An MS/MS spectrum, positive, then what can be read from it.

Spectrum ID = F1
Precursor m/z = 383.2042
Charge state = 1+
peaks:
59.050  1 C3H7O+
59.061  9
62.982  1
80.948  2
81.070  9 C6H9+
82.946  1
87.045  2 C4H7O2+
88.113  7
91.936  3
93.070  1 C7H9+
102.128  2
103.076  10 C5H11O2+ (*C(=O)OCCCC)
104.993  1
135.116  1
164.920  2
189.780  1
216.923  1
267.120  2 C12H20NaO5+
281.137  2 C13H22NaO5+
327.141  8 C14H24NaO7+ (C4H8 lost)
338.344  1
383.204  100 C18H32NaO7+ precursor
[M+Na]+ of C18H32O7, probably Tributyl citrate, CCCCOC(=O)CC(O)(CC(=O)OCCCC)C(=O)OCCCC. A better scan would help confirm this. Estimated probability 0.78. Elutes at 16.4 min.
Chance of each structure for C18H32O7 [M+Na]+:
Tributyl citrate, CCCCOC(=O)CC(O)(CC(=O)OCCCC)C(=O)OCCCC (78%)
not listed (22%)

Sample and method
Organism: Homo sapiens
Run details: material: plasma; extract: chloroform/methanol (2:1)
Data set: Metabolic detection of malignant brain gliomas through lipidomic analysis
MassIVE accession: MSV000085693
